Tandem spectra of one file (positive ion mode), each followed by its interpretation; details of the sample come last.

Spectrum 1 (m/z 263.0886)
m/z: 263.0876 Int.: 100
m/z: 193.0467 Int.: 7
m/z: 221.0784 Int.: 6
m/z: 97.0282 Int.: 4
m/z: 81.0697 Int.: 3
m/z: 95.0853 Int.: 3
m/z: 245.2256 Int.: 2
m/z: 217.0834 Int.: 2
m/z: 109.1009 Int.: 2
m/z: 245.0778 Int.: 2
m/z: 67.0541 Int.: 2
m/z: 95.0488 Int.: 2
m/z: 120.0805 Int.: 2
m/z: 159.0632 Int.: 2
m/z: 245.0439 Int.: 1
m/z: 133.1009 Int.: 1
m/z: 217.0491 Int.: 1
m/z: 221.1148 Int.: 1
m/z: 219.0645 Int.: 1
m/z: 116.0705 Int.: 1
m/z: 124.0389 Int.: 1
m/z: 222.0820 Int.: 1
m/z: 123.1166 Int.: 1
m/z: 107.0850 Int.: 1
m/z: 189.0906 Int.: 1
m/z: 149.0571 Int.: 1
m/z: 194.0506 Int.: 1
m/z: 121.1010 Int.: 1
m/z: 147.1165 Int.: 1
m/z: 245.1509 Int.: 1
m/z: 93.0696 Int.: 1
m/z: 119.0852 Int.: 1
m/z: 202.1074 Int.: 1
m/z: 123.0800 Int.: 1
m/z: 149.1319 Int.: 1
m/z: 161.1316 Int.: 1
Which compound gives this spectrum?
Mass differences fit H2O to 245.0778, C2H2O to 221.0784, CH2O2 to 217.0834. By mass alone: 133.1009 C10H13+, 124.0389 C6H6NO2+, 123.1166 C9H15+, 123.0800 C8H11O+, 121.1010 C9H13+, 120.0805 C8H10N+, 119.0852 C9H11+, 116.0705 C5H10NO2+, 109.1009 C8H13+, 107.0850 C8H11+, 97.0282 C5H5O2+, 95.0853 C7H11+, 95.0488 C6H7O+, 93.0696 C7H9+, 81.0697 C6H9+, 67.0541 C5H7+. Commonly read as 120.0805 (phenylalanine immonium), though other structures fit. Eluted at 164 s.

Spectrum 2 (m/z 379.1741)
m/z: 183.1012 Int.: 100 C10H15O3+
m/z: 197.0803 Int.: 41 C10H13O4+
m/z: 81.0697 Int.: 8 C6H9+
m/z: 137.0594 Int.: 8 C8H9O2+
m/z: 72.0806 Int.: 7
m/z: 184.0967 Int.: 7
m/z: 244.0901 Int.: 7
m/z: 310.0131 Int.: 6
m/z: 123.0801 Int.: 6 C8H11O+
m/z: 93.0697 Int.: 6 C7H9+
m/z: 125.0594 Int.: 5 C7H9O2+
m/z: 95.0852 Int.: 5 C7H11+
m/z: 123.0438 Int.: 4 C7H7O2+
m/z: 120.0806 Int.: 4
m/z: 243.0867 Int.: 4
m/z: 132.0806 Int.: 4
m/z: 109.1010 Int.: 4
m/z: 116.0701 Int.: 3
m/z: 198.0837 Int.: 3
m/z: 164.0735 Int.: 3
m/z: 151.0736 Int.: 3
m/z: 97.0648 Int.: 3
m/z: 281.1118 Int.: 3
m/z: 109.0645 Int.: 3
m/z: 166.0851 Int.: 3
m/z: 235.1073 Int.: 2
m/z: 67.0543 Int.: 2
m/z: 227.0227 Int.: 2
m/z: 253.0377 Int.: 2
m/z: 119.0853 Int.: 2
m/z: 91.0540 Int.: 2
What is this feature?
C20H27O7+; most likely C20H26O7 as [M+H]+. No structure assigned. Eluted at 161 s.
Ranked candidates for C20H26O7 [M+H]+: CC(=O)CC1CCCC=CC(=O)OC(CC(C)=O)CCC(=O)C=CC(=O)O1 (in silico) (0.21) | not listed (0.79)

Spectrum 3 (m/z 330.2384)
m/z: 86.0962 Int.: 100 C5H12N+
m/z: 185.1645 Int.: 72 C10H21N2O+
m/z: 72.0807 Int.: 41 C4H10N+
m/z: 213.1592 Int.: 36 C11H21N2O2+
m/z: 267.0149 Int.: 26
m/z: 114.0911 Int.: 15 C6H12NO+
m/z: 142.0860 Int.: 14 C7H12NO2+
m/z: 217.1541 Int.: 14 C10H21N2O3+
m/z: 136.0753 Int.: 11 C8H10NO+
m/z: 285.0250 Int.: 10
m/z: 135.0550 Int.: 10 C7H7N2O+
m/z: 290.0309 Int.: 9
m/z: 227.1751 Int.: 8 C12H23N2O2+
m/z: 109.1010 Int.: 8 C8H13+
m/z: 128.1066 Int.: 8 C7H14NO+
m/z: 289.0684 Int.: 7
m/z: 137.0790 Int.: 7
m/z: 141.0543 Int.: 6 C7H9O3+
m/z: 136.0613 Int.: 6
m/z: 156.1016 Int.: 6 C8H14NO2+
m/z: 81.0333 Int.: 5 C5H5O+
m/z: 197.0801 Int.: 4
m/z: 186.1680 Int.: 4
m/z: 230.1382 Int.: 4
m/z: 69.0698 Int.: 4
m/z: 123.0437 Int.: 3
m/z: 118.0860 Int.: 3
m/z: 87.0995 Int.: 3
m/z: 95.0489 Int.: 3
m/z: 269.0097 Int.: 3
m/z: 70.0650 Int.: 3
m/z: 189.1637 Int.: 3
m/z: 159.0646 Int.: 3
m/z: 81.0697 Int.: 3
m/z: 313.2139 Int.: 3
m/z: 290.1349 Int.: 2
What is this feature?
C16H32N3O4+; most likely C16H31N3O4 as [M+H]+. No structure assigned. Eluted at 161 s.
Ranked candidates for C16H31N3O4 [M+H]+: Leu-Val-Val, CC(C)CC(N)C(=O)NC(C(=O)NC(C(=O)O)C(C)C)C(C)C (0.11) | Ile-Val-Val, CCC(C)C(N)C(=O)NC(C(=O)NC(C(=O)O)C(C)C)C(C)C (0.05) | Val-Ile-Val, CCC(C)C(NC(=O)C(N)C(C)C)C(=O)NC(C(=O)O)C(C)C (0.05) | Val-Leu-Val, CC(C)CC(NC(=O)C(N)C(C)C)C(=O)NC(C(=O)O)C(C)C (0.03) | not listed (0.76)

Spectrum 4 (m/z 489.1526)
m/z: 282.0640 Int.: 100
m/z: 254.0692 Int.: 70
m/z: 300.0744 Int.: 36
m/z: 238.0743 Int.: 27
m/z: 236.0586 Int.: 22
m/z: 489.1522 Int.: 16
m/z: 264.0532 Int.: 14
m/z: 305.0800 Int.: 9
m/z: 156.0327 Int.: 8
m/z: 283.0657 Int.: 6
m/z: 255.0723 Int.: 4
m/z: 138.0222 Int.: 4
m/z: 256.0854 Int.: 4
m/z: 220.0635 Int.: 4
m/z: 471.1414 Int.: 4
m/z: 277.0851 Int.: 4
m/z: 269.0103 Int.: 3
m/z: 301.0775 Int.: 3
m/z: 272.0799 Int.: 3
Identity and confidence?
Tentative formulas, best first: C20H29N2O10S+ (score 0.27, explains 94%). Eluted at 167 s.

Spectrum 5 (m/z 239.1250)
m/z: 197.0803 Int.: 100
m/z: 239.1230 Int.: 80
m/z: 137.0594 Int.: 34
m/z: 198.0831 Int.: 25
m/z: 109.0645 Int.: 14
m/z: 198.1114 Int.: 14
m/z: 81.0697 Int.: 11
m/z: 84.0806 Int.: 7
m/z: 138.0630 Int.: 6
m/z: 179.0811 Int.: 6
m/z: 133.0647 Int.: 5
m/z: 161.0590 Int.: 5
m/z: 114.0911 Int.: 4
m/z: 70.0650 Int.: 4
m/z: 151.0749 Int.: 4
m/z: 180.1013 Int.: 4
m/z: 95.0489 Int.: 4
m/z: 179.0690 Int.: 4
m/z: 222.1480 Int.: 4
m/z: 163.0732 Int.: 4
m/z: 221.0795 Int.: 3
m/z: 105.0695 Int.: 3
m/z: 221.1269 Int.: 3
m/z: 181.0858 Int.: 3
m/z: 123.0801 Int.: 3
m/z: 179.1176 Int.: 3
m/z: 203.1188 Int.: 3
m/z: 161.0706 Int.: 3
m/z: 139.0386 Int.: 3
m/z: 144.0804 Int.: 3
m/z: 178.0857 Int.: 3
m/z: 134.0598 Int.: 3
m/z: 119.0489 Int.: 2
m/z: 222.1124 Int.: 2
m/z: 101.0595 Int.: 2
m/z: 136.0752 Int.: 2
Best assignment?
By mass alone: 84.0806 C5H10N+, 81.0697 C6H9+. Eluted at 163 s.

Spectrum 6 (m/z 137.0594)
m/z: 137.0593 Int.: 100 C8H9O2+ precursor
m/z: 119.0488 Int.: 23 C8H7O+ (H2O lost)
m/z: 120.0442 Int.: 12
m/z: 81.0697 Int.: 11 C6H9+ (C2O2 lost)
m/z: 91.0540 Int.: 11 C7H7+ (CH2O2 lost)
m/z: 109.0645 Int.: 9 C7H9O+ (CO lost)
m/z: 109.0281 Int.: 7 C6H5O2+ (C2H4 lost)
m/z: 67.0542 Int.: 5 C5H7+ (C3H2O2 lost)
m/z: 127.0385 Int.: 5
m/z: 79.0540 Int.: 4 C6H7+ (C2H2O2 lost)
m/z: 95.0489 Int.: 2 C6H7O+ (C2H2O lost)
m/z: 80.0573 Int.: 2
m/z: 108.0520 Int.: 2
m/z: 81.0333 Int.: 2 C5H5O+ (C3H4O lost)
m/z: 53.0383 Int.: 2 C4H5+ (C4H4O2 lost)
m/z: 93.0697 Int.: 1 C7H9+ (CO2 lost)
m/z: 55.0175 Int.: 1 C3H3O+ (C5H6O lost)
m/z: 109.1008 Int.: 1
m/z: 107.0490 Int.: 1
m/z: 92.0570 Int.: 1
m/z: 95.0849 Int.: 1
What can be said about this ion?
C8H9O2+; most likely C8H8O2 as [M+H]+. No structure assigned. Eluted at 162 s.

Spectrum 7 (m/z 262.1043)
m/z: 262.1041 Int.: 100 C12H17NNaO4+ precursor
m/z: 193.0466 Int.: 18 C8H10NaO4+ (C4H7N lost)
m/z: 221.0780 Int.: 7 C10H14NaO4+ (C2H3N lost)
m/z: 221.1162 Int.: 7
m/z: 158.0596 Int.: 7 C10H8NO+
m/z: 123.0800 Int.: 5 C8H11O+
m/z: 205.0853 Int.: 4 C12H13O3+ (H4NNaO lost)
m/z: 177.0905 Int.: 4 C11H13O2+ (CH4NNaO2 lost)
m/z: 81.0697 Int.: 4 C6H9+
m/z: 123.1164 Int.: 4 C9H15+
m/z: 116.1066 Int.: 4 C6H14NO+
m/z: 203.1068 Int.: 4
m/z: 202.1066 Int.: 3 C9H16NO4+ (C3HNa lost)
m/z: 217.0839 Int.: 3 C11H14NaO3+ (CH3NO lost)
m/z: 173.0705 Int.: 3
m/z: 202.0495 Int.: 3
m/z: 200.1458 Int.: 2
m/z: 143.0939 Int.: 2
m/z: 149.0572 Int.: 2 C7H10NaO2+
m/z: 219.0617 Int.: 2 C10H12NaO4+ (C2H5N lost)
m/z: 245.0898 Int.: 2
m/z: 95.0851 Int.: 2 C7H11+
m/z: 85.0644 Int.: 2 C5H9O+
m/z: 185.0956 Int.: 1
m/z: 233.0808 Int.: 1
m/z: 243.0636 Int.: 1
m/z: 120.0804 Int.: 1 C8H10N+
m/z: 57.0701 Int.: 1 C4H9+
m/z: 146.0600 Int.: 1 C9H8NO+
m/z: 159.0639 Int.: 1
m/z: 187.0747 Int.: 1 C12H11O2+ (H6NNaO2 lost)
m/z: 145.0491 Int.: 1 C6H9O4+
m/z: 95.0487 Int.: 1 C6H7O+
m/z: 67.0543 Int.: 1 C5H7+
m/z: 174.0544 Int.: 1 C10H8NO2+ (C2H9NaO2 lost)
m/z: 244.0969 Int.: 1
What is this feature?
C12H17NNaO4+; most likely C12H17NO4 as [M+Na]+. No structure assigned. This ion alone may not settle the call. Eluted at 166 s.

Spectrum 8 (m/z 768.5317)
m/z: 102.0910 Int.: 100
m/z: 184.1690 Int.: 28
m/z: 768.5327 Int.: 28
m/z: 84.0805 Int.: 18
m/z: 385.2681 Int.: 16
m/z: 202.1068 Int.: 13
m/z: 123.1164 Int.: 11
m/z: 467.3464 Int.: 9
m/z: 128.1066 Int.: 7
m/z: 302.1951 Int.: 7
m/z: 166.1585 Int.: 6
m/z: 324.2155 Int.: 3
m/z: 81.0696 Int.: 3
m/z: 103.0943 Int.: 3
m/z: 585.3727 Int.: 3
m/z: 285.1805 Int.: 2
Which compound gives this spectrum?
By mass alone: 166.1585 C11H20N+, 128.1066 C7H14NO+, 123.1164 C9H15+, 102.0910 C5H12NO+, 84.0805 C5H10N+. Commonly read as 84.0805 (lysine or pipecolate immonium), though other structures fit. Eluted at 167 s.

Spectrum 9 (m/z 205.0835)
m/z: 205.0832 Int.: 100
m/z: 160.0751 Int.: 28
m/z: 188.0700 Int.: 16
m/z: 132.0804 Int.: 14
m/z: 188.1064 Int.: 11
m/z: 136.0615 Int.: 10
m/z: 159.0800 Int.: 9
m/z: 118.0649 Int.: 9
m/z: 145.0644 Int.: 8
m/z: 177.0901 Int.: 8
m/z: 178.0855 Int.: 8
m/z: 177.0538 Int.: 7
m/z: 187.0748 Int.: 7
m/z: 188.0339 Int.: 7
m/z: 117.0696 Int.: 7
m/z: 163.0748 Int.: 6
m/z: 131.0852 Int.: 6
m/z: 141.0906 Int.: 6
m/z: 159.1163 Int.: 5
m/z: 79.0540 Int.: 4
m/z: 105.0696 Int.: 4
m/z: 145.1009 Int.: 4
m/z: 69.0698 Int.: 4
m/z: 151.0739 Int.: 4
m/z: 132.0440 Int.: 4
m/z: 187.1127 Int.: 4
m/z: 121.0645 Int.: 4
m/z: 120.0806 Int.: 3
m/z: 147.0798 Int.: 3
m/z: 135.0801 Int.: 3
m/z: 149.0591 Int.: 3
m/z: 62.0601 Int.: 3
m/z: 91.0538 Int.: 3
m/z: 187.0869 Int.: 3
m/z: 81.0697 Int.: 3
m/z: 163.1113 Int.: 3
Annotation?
By mass alone: 141.0906 C8H13O2+, 136.0615 C5H6N5+, 135.0801 C9H11O+, 132.0804 C9H10N+, 121.0645 C8H9O+, 105.0696 C8H9+, 91.0538 C7H7+, 81.0697 C6H9+, 79.0540 C6H7+, 69.0698 C5H9+, 62.0601 C2H8NO+. Commonly read as 136.0615 (protonated adenine), though other structures fit. Eluted at 164 s.

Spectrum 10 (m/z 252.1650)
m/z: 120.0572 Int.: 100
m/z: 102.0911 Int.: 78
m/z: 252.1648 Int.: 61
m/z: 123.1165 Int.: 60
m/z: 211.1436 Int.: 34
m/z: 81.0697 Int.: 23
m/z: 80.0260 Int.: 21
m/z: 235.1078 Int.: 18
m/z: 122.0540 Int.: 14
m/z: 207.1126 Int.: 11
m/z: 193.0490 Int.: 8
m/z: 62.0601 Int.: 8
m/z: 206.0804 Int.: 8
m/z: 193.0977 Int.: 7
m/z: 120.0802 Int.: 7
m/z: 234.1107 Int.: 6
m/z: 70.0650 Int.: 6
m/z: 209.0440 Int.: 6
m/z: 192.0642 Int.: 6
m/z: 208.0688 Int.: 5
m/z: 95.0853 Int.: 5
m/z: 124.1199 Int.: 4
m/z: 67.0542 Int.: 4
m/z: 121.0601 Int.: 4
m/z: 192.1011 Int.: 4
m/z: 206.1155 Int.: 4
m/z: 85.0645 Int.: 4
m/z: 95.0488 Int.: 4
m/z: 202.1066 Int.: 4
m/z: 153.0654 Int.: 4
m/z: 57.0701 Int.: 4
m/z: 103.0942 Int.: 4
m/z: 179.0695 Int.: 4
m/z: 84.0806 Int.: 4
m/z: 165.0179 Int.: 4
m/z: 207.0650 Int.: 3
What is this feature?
Unassigned. Eluted at 165 s.

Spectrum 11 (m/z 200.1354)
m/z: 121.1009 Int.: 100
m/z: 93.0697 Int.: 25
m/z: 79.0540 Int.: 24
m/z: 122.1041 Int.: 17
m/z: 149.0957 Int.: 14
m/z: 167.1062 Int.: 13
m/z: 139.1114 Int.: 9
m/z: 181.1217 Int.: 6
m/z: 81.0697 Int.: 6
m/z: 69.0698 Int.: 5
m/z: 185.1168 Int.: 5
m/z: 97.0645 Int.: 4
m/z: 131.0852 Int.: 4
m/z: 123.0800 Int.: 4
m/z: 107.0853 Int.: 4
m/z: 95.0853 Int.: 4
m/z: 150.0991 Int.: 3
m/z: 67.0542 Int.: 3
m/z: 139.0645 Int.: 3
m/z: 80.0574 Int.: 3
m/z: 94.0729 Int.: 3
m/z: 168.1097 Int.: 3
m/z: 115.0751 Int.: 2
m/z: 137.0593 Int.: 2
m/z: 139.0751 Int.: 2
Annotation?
C11H19O3+; most likely C11H18O3 as [M+H]+. No structure assigned. What was isolated is the M+1 isotope of that ion. Eluted at 163 s.

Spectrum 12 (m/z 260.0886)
m/z: 219.0623 Int.: 100 C10H12NaO4+ (C2H3N lost)
m/z: 220.0658 Int.: 6
m/z: 205.0855 Int.: 4 C12H13O3+ (H2NNaO lost)
m/z: 231.0644 Int.: 4
m/z: 177.0907 Int.: 4
m/z: 181.0852 Int.: 4
m/z: 217.0854 Int.: 3
m/z: 163.0745 Int.: 3
m/z: 115.0751 Int.: 2
m/z: 104.0703 Int.: 2
m/z: 153.0543 Int.: 2
What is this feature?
Ion formula probably C12H15NNaO4+. This scan alone may not settle the call. Eluted at 162 s.
Ranked candidates for C12H15NO4 [M+Na]+: Ethopabate, CCOc1cc(NC(C)=O)ccc1C(=O)OC (0.18) | not listed (0.82)

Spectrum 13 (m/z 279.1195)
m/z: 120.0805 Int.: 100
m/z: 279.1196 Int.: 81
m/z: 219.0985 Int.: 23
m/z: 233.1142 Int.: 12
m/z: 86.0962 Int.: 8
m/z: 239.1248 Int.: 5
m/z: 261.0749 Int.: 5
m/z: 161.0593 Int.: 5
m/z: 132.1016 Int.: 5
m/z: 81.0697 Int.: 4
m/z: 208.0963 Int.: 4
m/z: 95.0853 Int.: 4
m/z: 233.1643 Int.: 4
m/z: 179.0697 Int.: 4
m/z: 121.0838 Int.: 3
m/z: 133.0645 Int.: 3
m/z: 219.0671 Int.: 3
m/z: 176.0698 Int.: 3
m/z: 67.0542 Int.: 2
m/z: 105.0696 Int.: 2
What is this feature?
Mass differences fit CH2O2 to 233.1142, C2H4O2 to 219.0985. By mass alone: 120.0805 C8H10N+, 86.0962 C5H12N+. Commonly read as 120.0805 (phenylalanine immonium), though other structures fit. Eluted at 165 s.

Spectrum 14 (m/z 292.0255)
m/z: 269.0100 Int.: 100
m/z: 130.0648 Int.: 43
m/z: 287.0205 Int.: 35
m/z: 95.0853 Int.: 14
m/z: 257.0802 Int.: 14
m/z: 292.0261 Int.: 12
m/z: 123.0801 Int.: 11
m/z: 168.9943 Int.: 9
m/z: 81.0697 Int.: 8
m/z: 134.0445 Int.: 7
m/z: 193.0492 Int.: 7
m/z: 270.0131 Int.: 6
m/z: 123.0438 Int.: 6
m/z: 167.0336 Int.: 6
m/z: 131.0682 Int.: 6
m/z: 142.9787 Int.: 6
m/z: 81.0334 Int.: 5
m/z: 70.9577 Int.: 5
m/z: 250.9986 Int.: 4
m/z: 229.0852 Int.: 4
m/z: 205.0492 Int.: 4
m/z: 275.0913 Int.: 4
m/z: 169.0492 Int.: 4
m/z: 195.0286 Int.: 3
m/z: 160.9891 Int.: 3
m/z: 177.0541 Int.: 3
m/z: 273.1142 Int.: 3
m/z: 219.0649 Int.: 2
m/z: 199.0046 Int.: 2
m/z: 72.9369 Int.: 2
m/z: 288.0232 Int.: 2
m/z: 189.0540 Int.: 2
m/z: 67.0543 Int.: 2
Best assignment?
Probably not a sample metabolite as such: calcium adduct ion, CaC9H15NO5Cl+. Eluted at 162 s.

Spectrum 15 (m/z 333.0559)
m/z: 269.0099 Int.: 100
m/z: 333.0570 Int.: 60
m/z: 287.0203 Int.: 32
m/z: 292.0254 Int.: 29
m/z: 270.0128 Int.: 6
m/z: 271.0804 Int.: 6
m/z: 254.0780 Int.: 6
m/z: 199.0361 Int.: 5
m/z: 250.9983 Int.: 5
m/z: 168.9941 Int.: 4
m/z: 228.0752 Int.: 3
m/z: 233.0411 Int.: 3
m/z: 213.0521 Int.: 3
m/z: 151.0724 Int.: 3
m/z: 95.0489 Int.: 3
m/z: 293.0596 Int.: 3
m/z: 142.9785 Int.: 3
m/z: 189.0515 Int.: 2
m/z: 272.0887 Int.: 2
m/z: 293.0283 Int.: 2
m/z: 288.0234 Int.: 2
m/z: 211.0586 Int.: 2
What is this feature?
Ion formula probably C14H14NaO8+. This ion alone may not settle the call. Much of the strong signal is not assigned to this ion. Eluted at 166 s.

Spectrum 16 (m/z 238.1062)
m/z: 197.0803 Int.: 100 C10H13O4+ (C2H3N lost)
m/z: 137.0594 Int.: 29 C8H9O2+
m/z: 109.0645 Int.: 10 C7H9O+
m/z: 81.0697 Int.: 8 C6H9+
m/z: 198.0837 Int.: 6
m/z: 238.1070 Int.: 4 C12H16NO4+ precursor
m/z: 133.0645 Int.: 4
m/z: 151.0749 Int.: 4
m/z: 179.0696 Int.: 3
m/z: 161.0592 Int.: 3
m/z: 95.0489 Int.: 3
m/z: 84.0806 Int.: 3
m/z: 105.0696 Int.: 2
What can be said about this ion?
Ion formula probably C12H16NO4+. Eluted at 160 s.

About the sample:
Instrument: Q Exactive
Preparation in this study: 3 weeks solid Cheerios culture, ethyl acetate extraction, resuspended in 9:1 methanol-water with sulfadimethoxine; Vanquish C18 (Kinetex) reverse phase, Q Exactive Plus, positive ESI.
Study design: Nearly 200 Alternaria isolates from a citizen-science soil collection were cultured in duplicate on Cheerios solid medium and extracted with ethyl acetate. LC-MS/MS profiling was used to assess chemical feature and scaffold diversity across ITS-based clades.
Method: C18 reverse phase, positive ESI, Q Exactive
Run type: pooled QC
Dataset: Chemical and Genetic Fungal Diversity
MassIVE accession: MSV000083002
